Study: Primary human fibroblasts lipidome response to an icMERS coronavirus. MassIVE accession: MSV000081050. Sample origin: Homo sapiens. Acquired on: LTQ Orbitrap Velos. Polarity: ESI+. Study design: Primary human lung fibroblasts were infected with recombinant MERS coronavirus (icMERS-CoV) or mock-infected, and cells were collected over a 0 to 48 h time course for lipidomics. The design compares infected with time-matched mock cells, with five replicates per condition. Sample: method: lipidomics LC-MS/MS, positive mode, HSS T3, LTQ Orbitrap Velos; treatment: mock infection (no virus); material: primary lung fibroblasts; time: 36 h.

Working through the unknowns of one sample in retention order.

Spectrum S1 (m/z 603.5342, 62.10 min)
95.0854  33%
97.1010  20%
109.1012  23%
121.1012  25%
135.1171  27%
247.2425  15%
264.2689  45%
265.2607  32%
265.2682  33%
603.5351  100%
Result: Tentative composition C39H71O4+. A better scan would help confirm this.
Peak formulas, by exact mass: m/z 603.5351 C39H71O4+ precursor; m/z 247.2425 C18H31+; m/z 135.1171 C10H15+; m/z 121.1012 C9H13+; m/z 109.1012 C8H13+; m/z 97.1010 C7H13+; m/z 95.0854 C7H11+

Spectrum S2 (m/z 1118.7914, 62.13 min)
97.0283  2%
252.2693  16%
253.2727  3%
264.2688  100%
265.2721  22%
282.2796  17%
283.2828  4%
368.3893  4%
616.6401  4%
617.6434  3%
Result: Tentatively CCCCCCCCCCCCCC=CC(O)C(COC1OC(CO)C(OC2OC(CO)C(OC3OC(CO)C(O)C(O)C3O)C(O)C2O)C(O)C1O)NC(=O)CCCCCCCCCCCCCCCCCCCCCCC or a related isomer (C60H113NO18, [M+H-H2O]+). Likely class: Sphingolipids.
Possible structures for C60H113NO18 [M+H-H2O]+ (probability): CCCCCCCCCCCCCC=CC(O)C(COC1OC(CO)C(OC2OC(CO)C(OC3OC(CO)C(O)C(O)C3O)C(O)C2O)C(O)C1O)NC(=O)CCCCCCCCCCCCCCCCCCCCCCC 0.25; CCCCCCCCCCCCCC=CC(O)C(COC1OC(CO)C(O)C(OC2OC(CO)C(O)C(O)C2O)C1OC1OC(CO)C(O)C(O)C1O)NC(=O)CCCCCCCCCCCCCCCCCCCCCCC 0.07; CCCCCCCCCCCCCC=CC(O)C(COC1OC(COC2OC(CO)C(OC3OC(CO)C(O)C(O)C3O)C(O)C2O)C(O)C(O)C1O)NC(=O)CCCCCCCCCCCCCCCCCCCCCCC 0.06; iGb3Cer d18:1/24:0, CCCCCCCCCCCCCC=CC(O)C(COC1OC(CO)C(OC2OC(CO)C(O)C(OC3OC(CO)C(O)C(O)C3O)C2O)C(O)C1O)NC(=O)CCCCCCCCCCCCCCCCCCCCCCC 0.06; not listed 0.56
Peak formulas, by exact mass: m/z 616.6401 C42H82NO+; m/z 282.2796 C18H36NO+; m/z 264.2688 C18H34N+; m/z 252.2693 C17H34N+

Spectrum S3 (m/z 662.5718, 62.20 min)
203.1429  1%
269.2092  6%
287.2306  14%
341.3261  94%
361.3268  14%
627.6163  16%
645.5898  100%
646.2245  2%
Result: Composition C41H76NO5+; not identified further. A better scan would help confirm this. Much of the strong signal is not assigned to this ion.

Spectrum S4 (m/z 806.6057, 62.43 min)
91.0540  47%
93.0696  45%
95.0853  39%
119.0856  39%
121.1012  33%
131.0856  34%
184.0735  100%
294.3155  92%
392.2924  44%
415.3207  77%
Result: Tentative composition C47H85NO7P+.
Peak formulas, by exact mass: m/z 415.3207 C27H43O3+; m/z 392.2924 C20H43NO4P+; m/z 294.3155 C20H40N+; m/z 184.0735 C5H15NO4P+; m/z 131.0856 C10H11+; m/z 121.1012 C9H13+; m/z 119.0856 C9H11+; m/z 95.0853 C7H11+; m/z 93.0696 C7H9+; m/z 91.0540 C7H7+

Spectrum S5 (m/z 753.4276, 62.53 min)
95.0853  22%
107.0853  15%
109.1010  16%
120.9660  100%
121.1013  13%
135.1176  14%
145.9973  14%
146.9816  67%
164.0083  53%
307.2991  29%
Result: Low-mass fragments fit 121.1013 C9H13+, 109.1010 C8H13+, 107.0853 C8H11+, 95.0853 C7H11+.

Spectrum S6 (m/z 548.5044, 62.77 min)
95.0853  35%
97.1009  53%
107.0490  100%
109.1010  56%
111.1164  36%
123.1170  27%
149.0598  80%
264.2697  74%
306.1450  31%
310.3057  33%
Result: Tentative composition C35H66NO3+. A better scan would help confirm this.
Peak formulas, by exact mass: m/z 264.2697 C18H34N+; m/z 149.0598 C9H9O2+; m/z 123.1170 C9H15+; m/z 111.1164 C8H15+; m/z 109.1010 C8H13+; m/z 107.0490 C7H7O+; m/z 97.1009 C7H13+; m/z 95.0853 C7H11+

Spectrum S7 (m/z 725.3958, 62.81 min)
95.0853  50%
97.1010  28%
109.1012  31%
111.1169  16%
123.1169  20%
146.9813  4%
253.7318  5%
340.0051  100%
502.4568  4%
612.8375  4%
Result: Low-mass fragments fit 123.1169 C9H15+, 111.1169 C8H15+, 109.1012 C8H13+, 97.1010 C7H13+, 95.0853 C7H11+.

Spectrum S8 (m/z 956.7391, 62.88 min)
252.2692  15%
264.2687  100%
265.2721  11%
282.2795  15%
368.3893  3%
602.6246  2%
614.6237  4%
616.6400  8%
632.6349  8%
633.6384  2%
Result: Tentatively the lipid Hex2Cer 42:1;O2 (C54H103NO13, [M+H-H2O]+).
Peak formulas, by exact mass: m/z 632.6349 C42H82NO2+; m/z 616.6400 C42H82NO+; m/z 614.6237 C42H80NO+; m/z 282.2795 C18H36NO+; m/z 264.2687 C18H34N+; m/z 252.2692 C17H34N+

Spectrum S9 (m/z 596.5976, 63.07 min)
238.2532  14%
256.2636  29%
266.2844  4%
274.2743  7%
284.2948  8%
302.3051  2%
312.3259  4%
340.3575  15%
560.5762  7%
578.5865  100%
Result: Probably Cer 38:0;O2, C38H77NO3, as [M+H]+.
Peak formulas, by exact mass: m/z 578.5865 C38H76NO2+; m/z 560.5762 C38H74NO+; m/z 340.3575 C22H46NO+; m/z 284.2948 C18H38NO+; m/z 274.2743 C16H36NO2+; m/z 256.2636 C16H34NO+; m/z 238.2532 C16H32N+

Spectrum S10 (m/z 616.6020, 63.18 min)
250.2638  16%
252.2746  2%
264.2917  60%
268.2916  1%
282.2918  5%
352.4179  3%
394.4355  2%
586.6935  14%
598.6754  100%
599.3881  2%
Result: Composition C41H78NO2+; not identified further. A better scan would help confirm this. Much of the strong signal is not assigned to this ion.

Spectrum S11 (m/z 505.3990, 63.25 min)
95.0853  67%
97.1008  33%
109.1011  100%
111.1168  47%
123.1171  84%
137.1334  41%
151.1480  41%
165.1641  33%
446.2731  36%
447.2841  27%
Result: Tentative composition C30H53N2O4+. A better scan would help confirm this.
Peak formulas, by exact mass: m/z 165.1641 C12H21+; m/z 151.1480 C11H19+; m/z 137.1334 C10H17+; m/z 123.1171 C9H15+; m/z 111.1168 C8H15+; m/z 109.1011 C8H13+; m/z 97.1008 C7H13+; m/z 95.0853 C7H11+

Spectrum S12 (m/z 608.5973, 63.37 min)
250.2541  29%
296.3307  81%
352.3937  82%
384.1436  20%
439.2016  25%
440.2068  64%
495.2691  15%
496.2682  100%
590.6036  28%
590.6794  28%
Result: Tentative composition C39H78NO3+.

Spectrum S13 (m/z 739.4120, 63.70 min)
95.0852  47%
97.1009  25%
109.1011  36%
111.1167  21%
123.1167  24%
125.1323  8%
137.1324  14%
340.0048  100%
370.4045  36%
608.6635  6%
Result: Low-mass fragments fit 137.1324 C10H17+, 125.1323 C9H17+, 123.1167 C9H15+, 111.1167 C8H15+, 109.1011 C8H13+, 97.1009 C7H13+, 95.0852 C7H11+.

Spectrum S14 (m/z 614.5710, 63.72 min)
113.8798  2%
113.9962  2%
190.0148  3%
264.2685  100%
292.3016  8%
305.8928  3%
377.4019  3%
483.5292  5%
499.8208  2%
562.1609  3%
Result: Composition C37H76NO5+; not identified further. Likely class: Glycerolipids. A better scan would help confirm this.
Peak formulas, by exact mass: m/z 264.2685 C18H34N+

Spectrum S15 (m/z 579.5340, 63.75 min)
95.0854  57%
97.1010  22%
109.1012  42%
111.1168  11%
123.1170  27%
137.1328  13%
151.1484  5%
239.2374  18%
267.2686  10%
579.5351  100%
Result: Tentative composition C37H71O4+.
Peak formulas, by exact mass: m/z 579.5351 C37H71O4+ precursor; m/z 267.2686 C18H35O+; m/z 239.2374 C16H31O+; m/z 151.1484 C11H19+; m/z 137.1328 C10H17+; m/z 123.1170 C9H15+; m/z 111.1168 C8H15+; m/z 109.1012 C8H13+; m/z 97.1010 C7H13+; m/z 95.0854 C7H11+
